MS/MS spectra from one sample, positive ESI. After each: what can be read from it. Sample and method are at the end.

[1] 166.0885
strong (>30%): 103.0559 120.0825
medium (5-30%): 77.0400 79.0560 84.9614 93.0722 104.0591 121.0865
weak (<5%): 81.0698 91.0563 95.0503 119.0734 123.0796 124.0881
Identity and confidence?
Low-mass fragments fit 120.0825 C8H10N+, 103.0559 C8H7+, 79.0560 C6H7+, 77.0400 C6H5+. Commonly read as 120.0825 (phenylalanine immonium), though other structures fit. RT 0.5 min.

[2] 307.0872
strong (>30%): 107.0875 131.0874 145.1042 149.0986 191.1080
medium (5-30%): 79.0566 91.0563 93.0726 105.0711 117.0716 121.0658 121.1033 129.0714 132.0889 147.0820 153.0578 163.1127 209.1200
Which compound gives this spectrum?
C12H19O7S+; most likely C12H18O7S as [M+H]+. No structure assigned. (p = 0.89). RT 2.7 min.
Structure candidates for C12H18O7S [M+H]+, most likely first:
  Sulfo jasmonate, O=C(O)CC1CCC(=O)C1CC=CCCOS(=O)(=O)O: 30%
  CC(C=CCC1C(=O)CCC1CC(=O)O)OS(=O)(=O)O: 13%
  not listed: 57%
Fragment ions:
  m/z 209.1200 C12H17O3+ (loss of H2O4S)
  m/z 163.1127 C11H15O+
  m/z 149.0986 C10H13O+
  m/z 147.0820 C10H11O+
  m/z 131.0874 C10H11+
  m/z 129.0714 C10H9+
  m/z 121.1033 C9H13+
  m/z 121.0658 C8H9O+
  m/z 117.0716 C9H9+
  m/z 107.0875 C8H11+
  m/z 105.0711 C8H9+

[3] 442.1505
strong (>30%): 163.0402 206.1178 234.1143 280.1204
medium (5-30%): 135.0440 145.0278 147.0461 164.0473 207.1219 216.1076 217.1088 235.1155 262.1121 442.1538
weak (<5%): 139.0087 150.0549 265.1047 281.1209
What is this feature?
Candidate ion formulas, none certain: C18H29NNaO8S+ (97% of fragment height). RT 3.4 min.

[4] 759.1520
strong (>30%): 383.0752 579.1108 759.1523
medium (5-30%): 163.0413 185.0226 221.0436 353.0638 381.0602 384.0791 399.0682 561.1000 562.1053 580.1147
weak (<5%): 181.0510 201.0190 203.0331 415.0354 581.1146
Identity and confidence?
Candidate ion formulas, none certain: C33H31N2O19+ (94% of fragment height); C36H32NaO17+ (97% of fragment height). If C33H31N2O19+: fragments: 579.1108 C31H19N2O10+, 561.1000 C31H17N2O9+, 221.0436 C6H9N2O7+, 203.0331 C6H7N2O6+, 181.0510 C9H9O4+, 163.0413 C9H7O3+. RT 4.0 min.

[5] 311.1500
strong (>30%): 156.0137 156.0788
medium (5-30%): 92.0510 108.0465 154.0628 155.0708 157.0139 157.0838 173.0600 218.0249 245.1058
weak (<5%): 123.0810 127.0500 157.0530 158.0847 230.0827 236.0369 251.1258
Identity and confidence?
Tentative composition C16H23O6+. A better scan would help confirm this. (p = 0.86). RT 4.3 min.
Fragment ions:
  m/z 245.1058 C11H17O6+ (loss of C5H6)
  m/z 157.0139 C6H5O5+

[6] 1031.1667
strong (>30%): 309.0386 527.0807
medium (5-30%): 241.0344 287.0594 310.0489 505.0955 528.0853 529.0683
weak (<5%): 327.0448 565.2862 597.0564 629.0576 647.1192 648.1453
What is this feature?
The ion is C46H40NaO26+. Another ion of the same compound would help confirm this. Much of the strong signal is not assigned to this ion. RT 4.6 min.

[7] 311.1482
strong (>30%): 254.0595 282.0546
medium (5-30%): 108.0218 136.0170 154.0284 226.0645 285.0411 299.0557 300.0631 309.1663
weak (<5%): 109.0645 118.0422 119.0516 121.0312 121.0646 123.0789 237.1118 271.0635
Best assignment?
Tentative composition C14H24NaO6+. This spectrum alone may not be enough to confirm it. Much of the strong signal is not assigned to this ion. RT 5.4 min.

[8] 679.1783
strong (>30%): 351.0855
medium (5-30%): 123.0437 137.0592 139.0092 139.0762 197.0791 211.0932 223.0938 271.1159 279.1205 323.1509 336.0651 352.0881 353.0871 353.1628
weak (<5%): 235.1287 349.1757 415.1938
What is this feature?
Tentative composition C36H32NaO12+. (p = 0.55). RT 6.3 min.
Fragment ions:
  m/z 279.1205 C22H15+
  m/z 271.1159 C20H15O+
  m/z 139.0762 C8H11O2+

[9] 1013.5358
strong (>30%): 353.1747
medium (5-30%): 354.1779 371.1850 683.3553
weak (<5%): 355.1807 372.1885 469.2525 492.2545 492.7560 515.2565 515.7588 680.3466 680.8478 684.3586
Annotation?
Tentatively the lipid LPG 18:3 (C24H43O9P, [2M+H]+). Another ion of the same compound would help confirm this. (p = 0.56). RT 6.6 min.
Fragment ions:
  m/z 353.1747 C15H30O7P+

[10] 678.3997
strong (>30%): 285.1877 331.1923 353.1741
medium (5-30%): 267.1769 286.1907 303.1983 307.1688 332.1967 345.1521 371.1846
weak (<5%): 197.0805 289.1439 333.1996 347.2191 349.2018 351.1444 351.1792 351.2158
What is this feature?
Tentative composition C40H56NO8+. Another ion of the same compound would help confirm this. RT 6.7 min.

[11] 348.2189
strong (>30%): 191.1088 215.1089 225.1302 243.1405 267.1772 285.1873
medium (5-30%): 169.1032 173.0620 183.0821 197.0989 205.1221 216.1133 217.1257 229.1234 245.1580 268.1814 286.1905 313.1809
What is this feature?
[M+NH4]+ of C20H26O4; probably Carnosol, CC(C)c1cc2c(c(O)c1O)C13CCCC(C)(C)C1CC2OC3=O or a near isomer. (p = 0.80). RT 6.7 min.
Structure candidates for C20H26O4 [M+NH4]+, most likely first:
  Carnosol, CC(C)c1cc2c(c(O)c1O)C13CCCC(C)(C)C1CC2OC3=O: 49%
  CC(C)c1cc(O)c2c(c1O)C1CC3C(C)(C)CCCC23C(=O)O1: 12%
  CC(C)c1c(O)cc2c(c1O)C1CC3C(C)(C)CCCC23C(=O)O1: 5%
  not listed: 34%
Fragment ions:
  m/z 313.1809 C20H25O3+ (loss of H2O + NH3)
  m/z 285.1873 C19H25O2+ (loss of CH5NO2)
  m/z 267.1772 C19H23O+ (loss of CH7NO3)
  m/z 243.1405 C16H19O2+
  m/z 229.1234 C15H17O2+
  m/z 217.1257 C14H17O2+
  m/z 215.1089 C14H15O2+
  m/z 191.1088 C12H15O2+
  m/z 183.0821 C13H11O+
  m/z 173.0620 C11H9O2+
  m/z 169.1032 C13H13+

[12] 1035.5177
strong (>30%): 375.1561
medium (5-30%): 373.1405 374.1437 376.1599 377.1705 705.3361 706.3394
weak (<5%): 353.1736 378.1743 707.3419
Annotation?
Tentatively the lipid LPG 18:3 (C24H43O9P, [2M+Na]+). Another ion of the same compound would help confirm this. (p = 0.54). RT 6.7 min.

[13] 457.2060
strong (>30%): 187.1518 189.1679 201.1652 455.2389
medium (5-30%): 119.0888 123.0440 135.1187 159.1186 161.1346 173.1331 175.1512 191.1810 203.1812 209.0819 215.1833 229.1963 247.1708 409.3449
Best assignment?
Low-mass fragments fit 161.1346 C12H17+, 159.1186 C12H15+, 135.1187 C10H15+. RT 6.8 min.

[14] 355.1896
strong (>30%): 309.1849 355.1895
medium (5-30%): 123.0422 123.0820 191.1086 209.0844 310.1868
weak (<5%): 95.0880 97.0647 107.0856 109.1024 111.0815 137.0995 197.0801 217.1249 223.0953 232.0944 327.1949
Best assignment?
[M+Na]+ of C20H28O4; probably Carnosic acid, CC(C)c1cc2c(c(O)c1O)C1(C(=O)O)CCCC(C)(C)C1CC2 or a near isomer. Class: Prenol lipids. Another ion of the same compound would help confirm this. (p = 0.77). RT 7.1 min.
Fragment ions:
  m/z 355.1895 C20H28NaO4+ precursor
  m/z 327.1949 C19H28NaO3+ (loss of CO)
  m/z 309.1849 C19H26NaO2+ (loss of CH2O2)
  m/z 223.0953 C10H16NaO4+
  m/z 217.1249 C14H17O2+
  m/z 191.1086 C12H15O2+
  m/z 123.0820 C8H11O+
  m/z 111.0815 C7H11O+
  m/z 109.1024 C8H13+
  m/z 107.0856 C8H11+

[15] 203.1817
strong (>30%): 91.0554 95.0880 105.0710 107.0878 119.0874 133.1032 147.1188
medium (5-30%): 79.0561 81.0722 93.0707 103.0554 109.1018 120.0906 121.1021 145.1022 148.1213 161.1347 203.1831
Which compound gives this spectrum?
Low-mass fragments fit 161.1347 C12H17+, 147.1188 C11H15+, 145.1022 C11H13+, 133.1032 C10H13+, 121.1021 C9H13+, 119.0874 C9H11+, 109.1018 C8H13+, 105.0710 C8H9+, 103.0554 C8H7+, 93.0707 C7H9+, 91.0554 C7H7+, 79.0561 C6H7+. Commonly read as 91.0554 (benzyl or tropylium), though other structures fit. RT 7.4 min.

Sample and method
Source given for the study: food metagenome
MS platform: maXis
Material: not entered
Method: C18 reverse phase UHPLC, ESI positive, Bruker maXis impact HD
Dataset: GFOP - Food - Beverage - Data set 1
MassIVE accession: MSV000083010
